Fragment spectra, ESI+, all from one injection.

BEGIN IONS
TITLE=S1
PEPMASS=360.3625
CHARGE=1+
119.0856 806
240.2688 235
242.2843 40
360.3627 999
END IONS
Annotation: [M]+ of C25H46N; a weak lead is (4-ethylphenyl)methyl-dimethyl-tetradecylazanium, CCCCCCCCCCCCCC[N+](C)(C)Cc1ccc(CC)cc1 or something close to it. Class: Benzene and substituted derivatives. (p = 0.52). Retention time: 1220 s.
Annotated peaks: 360.3627 C25H46N+ (precursor) | 242.2843 C16H36N+ (C9H10 lost) | 240.2688 C16H34N+ (C9H12 lost) | 119.0856 C9H11+
Ranked candidates for C25H46N [M]+: (4-ethylphenyl)methyl-dimethyl-tetradecylazanium, CCCCCCCCCCCCCC[N+](C)(C)Cc1ccc(CC)cc1, p=0.37 | something else, p=0.63

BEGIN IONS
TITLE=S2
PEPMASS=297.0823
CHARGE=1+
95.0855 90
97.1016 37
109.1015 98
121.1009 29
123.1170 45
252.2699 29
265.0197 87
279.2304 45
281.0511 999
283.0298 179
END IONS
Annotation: Likely siloxane background ion. (p = 0.95). Retention time: 1155 s.

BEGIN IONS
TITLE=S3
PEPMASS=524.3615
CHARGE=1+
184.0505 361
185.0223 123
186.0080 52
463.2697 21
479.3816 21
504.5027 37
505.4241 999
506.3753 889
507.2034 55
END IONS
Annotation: Best ion formula, uncertain: C26H53NO7P+. The selected precursor is its M+2 isotope peak. Retention time: 1131 s.

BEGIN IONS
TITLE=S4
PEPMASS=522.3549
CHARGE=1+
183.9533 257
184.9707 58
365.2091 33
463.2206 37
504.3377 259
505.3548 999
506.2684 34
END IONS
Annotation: Composition C26H53NO7P+; not identified further. Class: Glycerophospholipids. A better scan would help confirm this. (p = 0.98). Retention time: 1172 s.

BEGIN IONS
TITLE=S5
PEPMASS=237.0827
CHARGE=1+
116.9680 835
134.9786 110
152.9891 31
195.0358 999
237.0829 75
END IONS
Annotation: Probably not a sample metabolite as such: calcium adduct ion, CaC8H21O3S+. (p = 0.93). Retention time: 1064 s.

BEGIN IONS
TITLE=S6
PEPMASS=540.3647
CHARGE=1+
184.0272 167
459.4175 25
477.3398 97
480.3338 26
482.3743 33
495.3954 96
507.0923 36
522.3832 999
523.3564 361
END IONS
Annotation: Composition C26H55NO8P+; not identified further. A better scan would help confirm this. Some main peaks are unassigned, so the spectrum may be mixed. Retention time: 1135 s.

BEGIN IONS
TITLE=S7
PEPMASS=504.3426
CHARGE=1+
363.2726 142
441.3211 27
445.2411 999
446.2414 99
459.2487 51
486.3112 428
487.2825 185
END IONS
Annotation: Best ion formula, uncertain: C26H51NO6P+. A better scan would help confirm this. Retention time: 1129 s.

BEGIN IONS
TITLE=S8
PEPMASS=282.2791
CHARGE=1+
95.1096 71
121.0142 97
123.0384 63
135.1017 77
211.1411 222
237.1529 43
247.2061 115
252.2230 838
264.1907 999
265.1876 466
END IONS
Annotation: Best ion formula, uncertain: C18H36NO+. A better scan would help confirm this. Some main peaks are unassigned, so the spectrum may be mixed. Retention time: 1102 s.

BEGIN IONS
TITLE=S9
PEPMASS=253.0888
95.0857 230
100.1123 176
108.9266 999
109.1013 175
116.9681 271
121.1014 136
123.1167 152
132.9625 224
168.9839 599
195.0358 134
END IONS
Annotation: Fragments with one fitting formula: 123.1167 C9H15+, 121.1014 C9H13+, 109.1013 C8H13+, 95.0857 C7H11+. Retention time: 1085 s.

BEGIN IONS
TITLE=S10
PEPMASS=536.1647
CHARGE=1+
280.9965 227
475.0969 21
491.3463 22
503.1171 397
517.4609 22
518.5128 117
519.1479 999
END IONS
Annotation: Likely siloxane background ion. A better scan would help confirm this. (p = 0.93). Retention time: 1092 s.

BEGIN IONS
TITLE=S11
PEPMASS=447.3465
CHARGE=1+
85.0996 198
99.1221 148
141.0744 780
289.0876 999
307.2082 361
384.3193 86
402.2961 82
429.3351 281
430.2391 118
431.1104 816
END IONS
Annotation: Best ion formula, uncertain: C28H47O4+. Some main peaks are unassigned, so the spectrum may be mixed. Retention time: 1117 s.

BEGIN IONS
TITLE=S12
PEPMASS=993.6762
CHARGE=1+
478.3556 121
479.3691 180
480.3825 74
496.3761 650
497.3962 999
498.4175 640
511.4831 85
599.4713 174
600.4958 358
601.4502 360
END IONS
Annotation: Best ion formula, uncertain: C48H101N2O14P2+. The selected precursor is its M+2 isotope peak. (p = 0.77). Retention time: 1067 s.

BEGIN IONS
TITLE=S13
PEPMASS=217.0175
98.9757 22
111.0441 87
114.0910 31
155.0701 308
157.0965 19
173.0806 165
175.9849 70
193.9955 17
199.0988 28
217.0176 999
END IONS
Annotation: Fragments with one fitting formula: 111.0441 C6H7O2+. Retention time: 1143 s.

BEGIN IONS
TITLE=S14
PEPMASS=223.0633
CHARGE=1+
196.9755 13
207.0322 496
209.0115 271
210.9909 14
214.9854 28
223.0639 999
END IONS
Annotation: Likely siloxane background ion. (p = 0.95). Retention time: 1154 s.

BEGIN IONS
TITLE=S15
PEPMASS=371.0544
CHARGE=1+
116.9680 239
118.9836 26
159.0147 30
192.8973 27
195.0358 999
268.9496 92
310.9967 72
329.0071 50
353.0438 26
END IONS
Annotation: Likely metal adduct ion. (p = 0.78). Retention time: 1132 s.

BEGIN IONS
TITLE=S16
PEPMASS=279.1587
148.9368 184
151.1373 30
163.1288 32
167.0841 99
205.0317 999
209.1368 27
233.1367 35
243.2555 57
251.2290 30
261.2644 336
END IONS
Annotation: Composition C16H23O4+; not identified further. A better scan would help confirm this. Some main peaks are unassigned, so the spectrum may be mixed. Retention time: 1128 s.

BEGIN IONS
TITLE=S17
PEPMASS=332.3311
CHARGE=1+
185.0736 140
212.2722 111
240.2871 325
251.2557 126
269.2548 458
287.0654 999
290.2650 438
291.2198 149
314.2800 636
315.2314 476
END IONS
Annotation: Composition C23H42N+; not identified further. A better scan would help confirm this. Some main peaks are unassigned, so the spectrum may be mixed. Retention time: 1136 s.

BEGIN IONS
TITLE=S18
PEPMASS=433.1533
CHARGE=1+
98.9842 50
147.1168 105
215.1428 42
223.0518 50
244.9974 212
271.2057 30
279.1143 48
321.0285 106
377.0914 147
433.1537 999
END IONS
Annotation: Precursor loses C4H8 to 377.0914. Fragments with one fitting formula: 147.1168 C11H15+. Ranked ion formulas (unconfirmed): C19H31O7P2+, score 0.25. Retention time: 1148 s.

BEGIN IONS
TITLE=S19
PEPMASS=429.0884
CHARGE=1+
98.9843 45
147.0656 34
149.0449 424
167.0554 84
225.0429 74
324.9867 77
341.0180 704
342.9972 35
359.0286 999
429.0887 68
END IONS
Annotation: Likely siloxane background ion. (p = 0.95). Retention time: 1190 s.

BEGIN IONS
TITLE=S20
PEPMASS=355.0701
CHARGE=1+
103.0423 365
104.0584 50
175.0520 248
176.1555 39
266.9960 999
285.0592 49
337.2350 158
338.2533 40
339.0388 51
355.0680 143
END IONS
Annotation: Likely siloxane background ion. A better scan would help confirm this. (p = 0.93). Retention time: 1168 s.

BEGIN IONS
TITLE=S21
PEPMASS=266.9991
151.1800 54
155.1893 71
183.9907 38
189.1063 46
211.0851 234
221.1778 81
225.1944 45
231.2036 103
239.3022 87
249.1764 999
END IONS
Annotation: Likely inorganic or metal-containing ion. A better scan would help confirm this. (p = 0.78). Retention time: 1159 s.

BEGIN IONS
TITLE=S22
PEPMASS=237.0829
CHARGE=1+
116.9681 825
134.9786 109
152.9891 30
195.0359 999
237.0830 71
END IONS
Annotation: Probably not a sample metabolite as such: calcium adduct ion, CaC8H21O3S+. (p = 0.93). Retention time: 1131 s.

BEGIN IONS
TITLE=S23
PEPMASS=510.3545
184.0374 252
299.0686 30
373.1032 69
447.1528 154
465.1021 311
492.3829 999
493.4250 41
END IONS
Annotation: Best ion formula, uncertain: C25H53NO7P+. Some main peaks are unassigned, so the spectrum may be mixed. Retention time: 1212 s.

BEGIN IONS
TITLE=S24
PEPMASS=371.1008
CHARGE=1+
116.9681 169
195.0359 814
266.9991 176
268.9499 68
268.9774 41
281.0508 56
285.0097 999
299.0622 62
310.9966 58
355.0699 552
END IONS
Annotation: Likely siloxane background ion. (p = 0.95). Retention time: 1196 s.

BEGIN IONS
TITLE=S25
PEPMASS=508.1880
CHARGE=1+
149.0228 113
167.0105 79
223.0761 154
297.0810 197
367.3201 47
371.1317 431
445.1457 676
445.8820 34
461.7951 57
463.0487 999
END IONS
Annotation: Likely siloxane background ion. A better scan would help confirm this. (p = 0.93). Retention time: 1145 s.

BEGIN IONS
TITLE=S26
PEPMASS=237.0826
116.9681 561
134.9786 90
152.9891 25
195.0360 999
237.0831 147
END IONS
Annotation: Probably not a sample metabolite as such: calcium adduct ion, CaC8H21O3S+. (p = 0.93). Retention time: 1198 s.

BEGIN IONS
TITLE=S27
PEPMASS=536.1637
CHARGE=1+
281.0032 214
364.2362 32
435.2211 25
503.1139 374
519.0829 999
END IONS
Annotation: Likely siloxane background ion. A better scan would help confirm this. (p = 0.93). Retention time: 1188 s.

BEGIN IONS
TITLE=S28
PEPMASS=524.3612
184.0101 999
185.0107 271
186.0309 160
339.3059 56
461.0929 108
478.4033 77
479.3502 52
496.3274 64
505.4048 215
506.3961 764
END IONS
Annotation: Best ion formula, uncertain: C26H53NO7P+. The selected precursor is its M+2 isotope peak. Retention time: 1070 s.

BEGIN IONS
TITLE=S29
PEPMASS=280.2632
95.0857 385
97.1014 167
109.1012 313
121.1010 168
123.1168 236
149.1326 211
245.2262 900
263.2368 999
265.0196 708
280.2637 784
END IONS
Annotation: Likely the lipid FA 18:2 amide (C18H33NO, [M+H]+). (p = 0.81). Retention time: 1200 s.
Annotated peaks: 280.2637 C18H34NO+ (precursor) | 263.2368 C18H31O+ (NH3 lost) | 245.2262 C18H29+ (H2O + NH3 lost) | 149.1326 C11H17+ (C7H17NO lost) | 123.1168 C9H15+ (C9H19NO lost) | 121.1010 C9H13+ (C9H21NO lost) | 109.1012 C8H13+ (C10H21NO lost) | 97.1014 C7H13+ (C11H21NO lost) | 95.0857 C7H11+ (C11H23NO lost)

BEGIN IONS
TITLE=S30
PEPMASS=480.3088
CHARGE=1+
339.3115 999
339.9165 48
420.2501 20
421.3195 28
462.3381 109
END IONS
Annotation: Best ion formula, uncertain: C23H47NO7P+. A better scan would help confirm this. Retention time: 1084 s.

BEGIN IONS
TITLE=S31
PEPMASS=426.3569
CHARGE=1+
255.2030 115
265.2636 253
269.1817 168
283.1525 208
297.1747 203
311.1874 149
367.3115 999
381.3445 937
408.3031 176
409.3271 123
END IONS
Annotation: Best ion formula, uncertain: C25H48NO4+. A better scan would help confirm this. Retention time: 1124 s.

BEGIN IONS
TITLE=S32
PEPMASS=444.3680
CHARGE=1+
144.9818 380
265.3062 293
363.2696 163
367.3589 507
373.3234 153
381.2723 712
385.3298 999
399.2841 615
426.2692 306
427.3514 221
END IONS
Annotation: Best ion formula, uncertain: C25H50NO5+. Retention time: 1095 s.

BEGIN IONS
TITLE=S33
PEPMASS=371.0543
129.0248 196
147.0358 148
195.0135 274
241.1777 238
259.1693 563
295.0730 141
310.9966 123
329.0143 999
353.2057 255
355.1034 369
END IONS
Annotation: Likely metal adduct ion. A better scan would help confirm this. (p = 0.75). Retention time: 1069 s.

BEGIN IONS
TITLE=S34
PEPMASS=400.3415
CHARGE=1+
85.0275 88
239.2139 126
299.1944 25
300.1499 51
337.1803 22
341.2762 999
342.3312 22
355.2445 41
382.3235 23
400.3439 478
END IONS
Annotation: Composition C23H46NO4+; not identified further. A better scan would help confirm this. Some main peaks are unassigned, so the spectrum may be mixed. Retention time: 1122 s.

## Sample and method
Source: Mus musculus
Acquired on: LTQ Orbitrap Velos Pro
Preparation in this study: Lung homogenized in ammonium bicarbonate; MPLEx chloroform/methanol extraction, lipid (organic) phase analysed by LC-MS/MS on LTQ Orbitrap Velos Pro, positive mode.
Time: 2 days
Material: lung
Method: lipidomics LC-MS/MS positive mode, LTQ Orbitrap Velos Pro
Study: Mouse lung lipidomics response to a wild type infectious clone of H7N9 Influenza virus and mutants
Tags: omics, lipidomics, H7N9
